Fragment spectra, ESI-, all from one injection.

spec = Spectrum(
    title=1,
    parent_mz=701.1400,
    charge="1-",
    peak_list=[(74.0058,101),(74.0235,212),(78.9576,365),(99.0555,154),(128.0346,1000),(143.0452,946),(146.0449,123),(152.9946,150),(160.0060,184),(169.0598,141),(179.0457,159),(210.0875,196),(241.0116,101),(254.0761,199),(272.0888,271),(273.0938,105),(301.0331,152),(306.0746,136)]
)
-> No formula scored well. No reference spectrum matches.

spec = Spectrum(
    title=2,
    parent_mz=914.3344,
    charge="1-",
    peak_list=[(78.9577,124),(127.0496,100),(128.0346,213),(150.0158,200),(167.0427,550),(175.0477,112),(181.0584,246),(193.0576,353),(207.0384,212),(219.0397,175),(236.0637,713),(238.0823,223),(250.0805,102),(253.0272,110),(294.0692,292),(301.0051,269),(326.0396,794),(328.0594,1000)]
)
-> No formula scored well. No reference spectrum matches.

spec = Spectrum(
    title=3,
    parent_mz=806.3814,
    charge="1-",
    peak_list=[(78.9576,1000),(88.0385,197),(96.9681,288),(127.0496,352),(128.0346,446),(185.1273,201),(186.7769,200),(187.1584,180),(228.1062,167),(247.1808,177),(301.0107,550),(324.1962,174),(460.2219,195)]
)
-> No formula scored well. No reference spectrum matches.

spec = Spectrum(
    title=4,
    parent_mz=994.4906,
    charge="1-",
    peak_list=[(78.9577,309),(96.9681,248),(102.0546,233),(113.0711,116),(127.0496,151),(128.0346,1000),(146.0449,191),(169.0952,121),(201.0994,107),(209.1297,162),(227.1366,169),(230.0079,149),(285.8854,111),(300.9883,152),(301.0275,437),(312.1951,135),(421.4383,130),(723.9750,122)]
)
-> No formula scored well. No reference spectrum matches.

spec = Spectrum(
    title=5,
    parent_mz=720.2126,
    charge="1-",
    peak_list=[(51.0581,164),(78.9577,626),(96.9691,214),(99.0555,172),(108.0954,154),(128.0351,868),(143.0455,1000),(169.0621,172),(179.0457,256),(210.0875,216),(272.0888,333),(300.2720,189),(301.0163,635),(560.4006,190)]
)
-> No formula scored well. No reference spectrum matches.

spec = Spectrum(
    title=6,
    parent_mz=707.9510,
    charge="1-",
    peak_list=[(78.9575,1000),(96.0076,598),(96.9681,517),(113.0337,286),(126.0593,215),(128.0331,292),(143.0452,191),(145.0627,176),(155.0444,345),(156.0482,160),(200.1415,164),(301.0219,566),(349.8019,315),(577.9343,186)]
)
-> No formula scored well. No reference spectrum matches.

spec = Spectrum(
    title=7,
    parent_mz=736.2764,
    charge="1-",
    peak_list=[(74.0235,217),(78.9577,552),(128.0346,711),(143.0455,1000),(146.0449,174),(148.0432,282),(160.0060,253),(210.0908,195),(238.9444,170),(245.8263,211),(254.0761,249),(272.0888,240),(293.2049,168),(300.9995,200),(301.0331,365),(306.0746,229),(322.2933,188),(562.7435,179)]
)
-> No formula scored well. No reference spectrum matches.

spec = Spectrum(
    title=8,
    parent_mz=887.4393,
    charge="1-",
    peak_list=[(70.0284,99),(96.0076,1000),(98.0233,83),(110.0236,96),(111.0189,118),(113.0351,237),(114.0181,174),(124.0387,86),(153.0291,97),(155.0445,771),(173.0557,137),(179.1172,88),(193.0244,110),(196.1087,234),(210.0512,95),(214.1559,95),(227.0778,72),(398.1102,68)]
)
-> No formula scored well. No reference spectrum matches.

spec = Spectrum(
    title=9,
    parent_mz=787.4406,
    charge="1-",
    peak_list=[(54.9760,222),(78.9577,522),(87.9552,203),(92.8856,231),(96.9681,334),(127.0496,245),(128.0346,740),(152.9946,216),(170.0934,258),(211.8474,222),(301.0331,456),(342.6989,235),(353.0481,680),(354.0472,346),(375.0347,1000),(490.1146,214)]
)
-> No formula scored well. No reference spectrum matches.

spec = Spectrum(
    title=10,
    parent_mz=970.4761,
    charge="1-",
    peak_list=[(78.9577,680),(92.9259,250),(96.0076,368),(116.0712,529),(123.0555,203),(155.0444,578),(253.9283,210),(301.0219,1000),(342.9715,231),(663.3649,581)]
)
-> No formula scored well. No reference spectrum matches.

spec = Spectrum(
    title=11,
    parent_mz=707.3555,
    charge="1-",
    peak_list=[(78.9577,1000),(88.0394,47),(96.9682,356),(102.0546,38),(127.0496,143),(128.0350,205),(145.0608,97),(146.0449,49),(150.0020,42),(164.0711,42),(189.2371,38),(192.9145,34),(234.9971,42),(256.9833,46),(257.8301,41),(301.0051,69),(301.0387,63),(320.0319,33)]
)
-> No formula scored well. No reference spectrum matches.

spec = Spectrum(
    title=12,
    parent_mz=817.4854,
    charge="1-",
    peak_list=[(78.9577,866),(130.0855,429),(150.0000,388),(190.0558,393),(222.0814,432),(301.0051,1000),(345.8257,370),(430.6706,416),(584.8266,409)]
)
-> Tentative composition C42H74O13P-.

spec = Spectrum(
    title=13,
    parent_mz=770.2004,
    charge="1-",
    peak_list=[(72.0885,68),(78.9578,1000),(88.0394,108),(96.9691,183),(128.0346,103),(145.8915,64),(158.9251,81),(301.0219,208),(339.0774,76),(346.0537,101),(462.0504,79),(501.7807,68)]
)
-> No formula scored well. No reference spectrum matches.

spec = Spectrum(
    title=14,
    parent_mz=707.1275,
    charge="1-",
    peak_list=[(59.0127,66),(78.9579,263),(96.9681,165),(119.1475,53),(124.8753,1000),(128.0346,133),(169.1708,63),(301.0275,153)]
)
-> No formula scored well. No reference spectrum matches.

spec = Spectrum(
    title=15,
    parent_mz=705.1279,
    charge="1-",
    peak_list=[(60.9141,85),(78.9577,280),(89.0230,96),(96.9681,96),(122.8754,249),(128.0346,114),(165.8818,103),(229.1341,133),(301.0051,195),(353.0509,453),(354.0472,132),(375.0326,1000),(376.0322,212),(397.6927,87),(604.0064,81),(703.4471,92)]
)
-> No formula scored well. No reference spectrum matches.

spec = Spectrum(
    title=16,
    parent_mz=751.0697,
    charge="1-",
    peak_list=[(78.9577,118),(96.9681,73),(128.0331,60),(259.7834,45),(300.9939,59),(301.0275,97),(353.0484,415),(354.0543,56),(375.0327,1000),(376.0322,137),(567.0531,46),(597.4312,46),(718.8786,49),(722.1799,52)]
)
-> The ion at 375.0327 would be the monomer if this is a proton-bound dimer. Formula candidates: C34H24O18P- (score 0.38, explains 71%). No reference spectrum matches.

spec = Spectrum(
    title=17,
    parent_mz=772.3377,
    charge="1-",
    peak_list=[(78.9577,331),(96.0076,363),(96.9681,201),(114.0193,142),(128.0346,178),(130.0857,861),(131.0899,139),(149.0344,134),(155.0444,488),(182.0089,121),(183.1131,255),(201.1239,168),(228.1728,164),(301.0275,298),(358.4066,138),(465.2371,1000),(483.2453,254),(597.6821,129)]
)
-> No formula scored well. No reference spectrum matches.

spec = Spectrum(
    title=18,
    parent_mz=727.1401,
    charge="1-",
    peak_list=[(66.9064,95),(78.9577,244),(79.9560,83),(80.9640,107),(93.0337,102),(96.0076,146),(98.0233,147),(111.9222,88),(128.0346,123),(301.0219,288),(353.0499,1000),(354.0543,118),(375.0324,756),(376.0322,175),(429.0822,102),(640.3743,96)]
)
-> No formula scored well. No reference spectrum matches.

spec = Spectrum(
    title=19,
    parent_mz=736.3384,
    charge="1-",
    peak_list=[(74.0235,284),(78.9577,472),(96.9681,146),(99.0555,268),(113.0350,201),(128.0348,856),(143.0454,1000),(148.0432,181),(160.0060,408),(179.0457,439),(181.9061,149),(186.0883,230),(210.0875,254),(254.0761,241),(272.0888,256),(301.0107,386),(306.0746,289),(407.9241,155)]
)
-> No formula scored well. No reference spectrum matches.

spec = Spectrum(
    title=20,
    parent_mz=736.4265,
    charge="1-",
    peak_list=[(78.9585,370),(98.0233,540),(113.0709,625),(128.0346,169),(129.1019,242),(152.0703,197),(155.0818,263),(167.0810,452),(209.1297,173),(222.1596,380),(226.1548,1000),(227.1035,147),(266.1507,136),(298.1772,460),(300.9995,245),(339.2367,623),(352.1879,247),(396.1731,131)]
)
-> No formula scored well. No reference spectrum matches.

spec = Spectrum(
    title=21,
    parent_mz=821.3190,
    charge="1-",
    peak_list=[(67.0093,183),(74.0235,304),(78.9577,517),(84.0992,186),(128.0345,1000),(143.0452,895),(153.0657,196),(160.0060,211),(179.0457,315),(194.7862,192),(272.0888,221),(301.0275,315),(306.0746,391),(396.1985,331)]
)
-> No formula scored well. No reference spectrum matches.

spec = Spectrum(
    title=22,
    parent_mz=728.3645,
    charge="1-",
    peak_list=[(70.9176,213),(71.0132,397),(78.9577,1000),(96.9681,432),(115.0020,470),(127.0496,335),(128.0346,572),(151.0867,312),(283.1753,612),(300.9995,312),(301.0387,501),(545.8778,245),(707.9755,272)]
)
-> No formula scored well. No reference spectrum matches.

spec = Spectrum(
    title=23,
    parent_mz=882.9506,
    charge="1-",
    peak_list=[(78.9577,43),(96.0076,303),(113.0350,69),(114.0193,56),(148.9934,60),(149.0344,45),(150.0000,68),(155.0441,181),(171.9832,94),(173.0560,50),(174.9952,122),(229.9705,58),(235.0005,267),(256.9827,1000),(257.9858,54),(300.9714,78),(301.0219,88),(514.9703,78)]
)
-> No formula scored well. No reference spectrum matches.

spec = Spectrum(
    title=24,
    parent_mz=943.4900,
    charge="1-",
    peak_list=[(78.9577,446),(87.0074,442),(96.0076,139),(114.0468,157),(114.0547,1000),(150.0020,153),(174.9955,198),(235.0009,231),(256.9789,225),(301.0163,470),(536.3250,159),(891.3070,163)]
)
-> No formula scored well. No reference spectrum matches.

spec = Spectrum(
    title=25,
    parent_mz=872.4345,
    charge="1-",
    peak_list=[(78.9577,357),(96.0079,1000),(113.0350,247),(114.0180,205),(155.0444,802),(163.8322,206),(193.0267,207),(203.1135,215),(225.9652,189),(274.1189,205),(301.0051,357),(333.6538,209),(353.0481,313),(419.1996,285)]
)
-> No formula scored well. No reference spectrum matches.

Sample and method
Study organism: Rattus norvegicus
Instrument: Thermo Q Exactive HF-X Orbitrap
Method: negative ion mode, reversed phase HSS T3
Sample metadata: material: Rat H9C2 cell line; chromatography: Reversed phase; ACQUITY UPLC HSS T3 (100 x 2.1mm,1.8um)
Study: The metabolic effects of succinylation and desuccinylation of HADHB at lysine 292
